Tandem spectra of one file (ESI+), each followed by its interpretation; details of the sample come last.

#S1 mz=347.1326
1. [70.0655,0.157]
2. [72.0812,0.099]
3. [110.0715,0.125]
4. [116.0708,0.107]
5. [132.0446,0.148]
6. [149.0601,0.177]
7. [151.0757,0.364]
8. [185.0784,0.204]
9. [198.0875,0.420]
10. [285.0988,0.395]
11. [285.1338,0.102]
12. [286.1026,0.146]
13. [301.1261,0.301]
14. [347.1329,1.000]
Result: Precursor loses CH2O2 to 301.1261. Small ions: 151.0757 C9H11O2+, 116.0708 C5H10NO2+, 110.0715 C5H8N3+, 72.0812 C4H10N+, 70.0655 C4H8N+. Commonly read as 110.0715 (histidine immonium), 70.0655 (proline immonium), though other structures fit. Formula: undetermined. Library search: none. Observed at 63 s.

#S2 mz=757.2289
1. [106.0654,0.040]
2. [147.0917,0.026]
3. [155.0140,0.034]
4. [172.0407,0.069] C5H11NNaO2S+
5. [197.0688,0.976] C10H10N2NaO+
6. [198.0722,0.098]
7. [214.0955,0.045] C10H13N3NaO+
8. [231.0743,0.041]
9. [268.1424,1.000] C14H19N3NaO+
10. [269.1459,0.120]
11. [346.1201,0.417]
12. [347.1235,0.059]
13. [390.1100,0.317]
14. [391.1142,0.050]
Result: Best ion formula, uncertain: C32H42N6NaO10S2+. This ion alone may not settle the call. (p = 0.86). Observed at 66 s.

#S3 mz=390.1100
1. [149.0237,0.074] C8H5O3+
2. [155.0140,0.036]
3. [172.0406,0.086]
4. [197.0688,0.911] C10H10N2NaO+
5. [198.0722,0.097]
6. [214.0952,0.047] C10H13N3NaO+
7. [231.0744,0.037]
8. [268.1425,1.000] C14H19N3NaO+
9. [269.1461,0.151]
10. [346.1202,0.160] C15H21N3NaO3S+ loss of CO2
11. [347.1233,0.029]
12. [390.1096,0.032] precursor
Result: [M+Na]+ of C16H21N3O5S; a weak lead is CC1(C)SC(C(NC(=O)C(N)c2ccccc2)C(=O)O)NC1C(=O)O or something close to it. Class: Carboxylic acids and derivatives. (p = 0.66). Observed at 65 s.
Ranked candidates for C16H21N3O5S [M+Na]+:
  CC1(C)SC(C(NC(=O)C(N)c2ccccc2)C(=O)O)NC1C(=O)O, p=66%
  none of these, p=34%

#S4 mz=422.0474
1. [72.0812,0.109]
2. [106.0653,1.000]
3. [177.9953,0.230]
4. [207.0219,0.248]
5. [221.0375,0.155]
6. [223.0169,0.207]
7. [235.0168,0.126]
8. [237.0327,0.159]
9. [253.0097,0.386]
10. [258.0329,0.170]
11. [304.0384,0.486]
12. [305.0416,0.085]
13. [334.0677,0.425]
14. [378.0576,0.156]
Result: Precursor loses CO2 to 378.0576. Small ions: 106.0653 C7H8N+, 72.0812 C4H10N+. Formula: undetermined. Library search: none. Observed at 65 s.

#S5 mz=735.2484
1. [106.0653,0.724] C7H8N+
2. [128.0530,0.150] C6H10NS+
3. [147.0919,0.252] C9H11N2+
4. [151.0868,0.192] C8H11N2O+
5. [160.0429,0.304] C6H10NO2S+
6. [174.0586,0.377] C7H12NO2S+
7. [175.0868,0.342] C10H11N2O+
8. [189.0694,0.218]
9. [191.0851,0.129]
10. [279.1165,0.165]
11. [307.1115,0.463]
12. [324.1381,1.000]
13. [325.1413,0.149]
14. [368.1280,0.139]
Result: Best ion formula, uncertain: C32H43N6O10S2+. Class: Carboxylic acids and derivatives. (p = 0.89). Observed at 66 s.
Ranked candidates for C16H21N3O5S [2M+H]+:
  CC1(C)SC(C(NC(=O)C(N)c2ccccc2)C(=O)O)NC1C(=O)O, p=30%
  none of these, p=70%

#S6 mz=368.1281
1. [106.0653,1.000] C7H8N+
2. [128.0530,0.273] C6H10NS+
3. [134.0602,0.155] C8H8NO+
4. [147.0919,0.356] C9H11N2+
5. [151.0868,0.202] C8H11N2O+
6. [160.0429,0.484] C6H10NO2S+
7. [174.0586,0.492] C7H12NO2S+
8. [175.0868,0.430] C10H11N2O+
9. [189.0694,0.338]
10. [191.0850,0.130]
11. [261.1060,0.108] C14H17N2OS+
12. [279.1165,0.168] C14H19N2O2S+ loss of C2H3NO3
13. [307.1115,0.412] C15H19N2O3S+ loss of CH3NO2
14. [324.1381,0.330] C15H22N3O3S+ loss of CO2
Result: [M+H]+ of C16H21N3O5S; a weak lead is CC1(C)SC(C(NC(=O)C(N)c2ccccc2)C(=O)O)NC1C(=O)O or something close to it. Class: Carboxylic acids and derivatives. (p = 0.60). Observed at 62 s.
Ranked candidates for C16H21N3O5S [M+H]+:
  CC1(C)SC(C(NC(=O)C(N)c2ccccc2)C(=O)O)NC1C(=O)O, p=60%
  none of these, p=40%

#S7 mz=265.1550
1. [72.0812,0.193] C4H10N+
2. [86.0966,0.108] C5H12N+
3. [87.0443,0.095] C4H7O2+
4. [89.1076,0.114] C4H13N2+
5. [105.0337,0.130] C7H5O+
6. [122.0715,0.230]
7. [145.0288,0.192] C9H5O2+
8. [147.0443,0.166] C9H7O2+
9. [163.0757,0.125] C10H11O2+
10. [177.0549,1.000] C10H9O3+ loss of C4H12N2
11. [193.0175,0.311]
12. [204.1023,0.478] C12H14NO2+ loss of C2H7NO
13. [211.0281,0.128]
14. [265.1545,0.170] precursor
Result: Best ion formula, uncertain: C14H21N2O3+. This ion alone may not settle the call. (p = 0.79). Observed at 63 s.

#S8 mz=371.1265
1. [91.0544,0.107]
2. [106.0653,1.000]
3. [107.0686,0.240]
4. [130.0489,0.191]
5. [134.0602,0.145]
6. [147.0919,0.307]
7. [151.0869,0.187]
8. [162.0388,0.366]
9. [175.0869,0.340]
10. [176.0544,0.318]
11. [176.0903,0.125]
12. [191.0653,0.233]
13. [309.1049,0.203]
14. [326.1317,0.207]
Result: Small ions: 151.0869 C8H11N2O+, 147.0919 C9H11N2+, 106.0653 C7H8N+, 91.0544 C7H7+. Formula: undetermined. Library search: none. Observed at 66 s.

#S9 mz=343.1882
1. [99.0806,0.139] C6H11O+
2. [105.0337,0.222] C7H5O+
3. [117.0912,0.924] C6H13O2+
4. [118.0945,0.104]
5. [130.0654,0.283] C9H8N+
6. [132.0810,0.080] C9H10N+
7. [153.0661,0.148] C7H9N2O2+
8. [155.0817,0.240] C7H11N2O2+
9. [163.0756,0.311] C10H11O2+
10. [170.0602,0.084] C11H8NO+
11. [284.1398,0.558] C16H18N3O2+ loss of CH5N3
12. [285.1432,0.100]
13. [326.1615,0.158] C17H20N5O2+ loss of NH3
14. [343.1883,1.000] precursor
Result: Best ion formula, uncertain: C17H23N6O2+. (p = 0.69). Observed at 62 s.
Ranked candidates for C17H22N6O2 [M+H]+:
  NC(N)=NCCCC1NC(=O)C(Cc2c[nH]c3ccccc23)NC1=O, p=35%
  none of these, p=65%

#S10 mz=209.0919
1. [87.0443,0.058] C4H7O2+
2. [91.0545,0.099] C7H7+
3. [105.0337,0.549] C7H5O+
4. [106.0653,0.534] C7H8N+
5. [118.0653,0.255] C8H8N+ loss of C2H5NO3
6. [131.0858,0.151]
7. [145.1013,0.079]
8. [146.0604,0.086] C9H8NO+ loss of CH5NO2
9. [149.0600,0.987] C9H9O2+ loss of CH4N2O
10. [149.0963,0.071]
11. [162.0554,0.083] C9H8NO2+ loss of CH5NO
12. [164.0708,1.000] C9H10NO2+ loss of CH3NO
13. [165.0744,0.090]
14. [192.0658,0.381] C10H10NO3+ loss of NH3
Result: Best ion formula, uncertain: C10H13N2O3+. (p = 0.53). Observed at 68 s.

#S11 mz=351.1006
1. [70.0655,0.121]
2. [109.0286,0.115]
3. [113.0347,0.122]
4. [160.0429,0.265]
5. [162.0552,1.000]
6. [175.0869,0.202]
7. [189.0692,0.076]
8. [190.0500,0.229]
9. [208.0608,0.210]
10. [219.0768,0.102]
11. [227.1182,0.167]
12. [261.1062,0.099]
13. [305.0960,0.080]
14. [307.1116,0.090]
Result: Small ions: 113.0347 C4H5N2O2+, 109.0286 C6H5O2+, 70.0655 C4H8N+. Formula candidates: C16H19N2O5S+ (score 0.35, explains 100%). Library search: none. Observed at 67 s.

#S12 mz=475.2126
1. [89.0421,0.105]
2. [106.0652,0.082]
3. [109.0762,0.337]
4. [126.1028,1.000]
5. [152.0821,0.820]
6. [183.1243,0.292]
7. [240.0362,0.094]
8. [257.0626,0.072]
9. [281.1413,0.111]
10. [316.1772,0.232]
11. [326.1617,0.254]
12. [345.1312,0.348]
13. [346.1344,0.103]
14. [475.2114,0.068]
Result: Small ions: 152.0821 C7H10N3O+, 126.1028 C6H12N3+, 109.0762 C6H9N2+, 106.0652 C7H8N+. Formula candidates: C22H31N6O4S+ (score 0.16, explains 97%). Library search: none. Observed at 62 s.

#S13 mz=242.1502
1. [84.0446,0.358] C4H6NO+
2. [84.0811,0.054] C5H10N+
3. [86.0967,0.795] C5H12N+
4. [87.1000,0.058]
5. [121.0650,0.104] C8H9O+
6. [129.0662,0.344] C5H9N2O2+
7. [141.0662,0.052] C6H9N2O2+
8. [144.0811,0.323] C10H10N+ loss of CH10N2O3
9. [145.0842,0.068]
10. [169.1338,0.062] C9H17N2O+ loss of C2H3NO2
11. [197.1287,0.905] C10H17N2O2+ loss of CH3NO
12. [198.1323,0.118]
13. [225.1237,1.000] C11H17N2O3+ loss of NH3
14. [226.1270,0.090]
Result: [M+H]+ of C11H19N3O3; a weak lead is CC(C)CC1NC(=O)C(CCC(N)=O)NC1=O or something close to it. Class: Carboxylic acids and derivatives. (p = 0.61). Observed at 65 s.
Ranked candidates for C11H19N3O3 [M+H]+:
  CC(C)CC1NC(=O)C(CCC(N)=O)NC1=O, p=61%
  3-(5-butan-2-yl-3,6-dioxopiperazin-2-yl)propanamide, CCC(C)C1NC(=O)C(CCC(N)=O)NC1=O (in silico), p=3%
  none of these, p=36%

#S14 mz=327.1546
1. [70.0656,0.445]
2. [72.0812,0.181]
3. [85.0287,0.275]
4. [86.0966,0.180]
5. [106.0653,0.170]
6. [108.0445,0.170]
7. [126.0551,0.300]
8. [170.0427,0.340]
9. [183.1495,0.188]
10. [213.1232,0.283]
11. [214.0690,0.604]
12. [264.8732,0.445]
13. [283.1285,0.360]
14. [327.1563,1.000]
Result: Small ions: 126.0551 C6H8NO2+, 108.0445 C6H6NO+, 106.0653 C7H8N+, 86.0966 C5H12N+, 85.0287 C4H5O2+, 72.0812 C4H10N+, 70.0656 C4H8N+. Commonly read as 86.0966 (leucine or isoleucine immonium), 70.0656 (proline immonium), though other structures fit. Formula: undetermined. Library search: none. Observed at 63 s.

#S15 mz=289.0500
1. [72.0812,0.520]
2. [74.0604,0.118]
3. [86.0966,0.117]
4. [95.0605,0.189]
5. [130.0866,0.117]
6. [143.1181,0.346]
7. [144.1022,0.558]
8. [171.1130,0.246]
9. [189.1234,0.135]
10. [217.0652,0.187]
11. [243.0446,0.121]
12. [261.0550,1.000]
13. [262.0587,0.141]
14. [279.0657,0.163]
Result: Precursor loses CO to 261.0550, CH2O2 to 243.0446. Small ions: 130.0866 C6H12NO2+, 95.0605 C5H7N2+, 86.0966 C5H12N+, 74.0604 C3H8NO+, 72.0812 C4H10N+. Formula: undetermined. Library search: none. Observed at 62 s.

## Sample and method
Organism: Mus musculus
Mass spectrometer: Q Exactive
Study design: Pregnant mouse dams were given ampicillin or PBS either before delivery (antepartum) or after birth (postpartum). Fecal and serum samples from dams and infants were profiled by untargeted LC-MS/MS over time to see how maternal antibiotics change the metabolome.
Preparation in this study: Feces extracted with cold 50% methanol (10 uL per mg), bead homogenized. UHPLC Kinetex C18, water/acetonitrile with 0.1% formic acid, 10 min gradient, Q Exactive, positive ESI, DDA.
Method: C18 positive mode DDA Q Exactive
Material: feces
Title: Maternal Infant Mouse Antibiotics
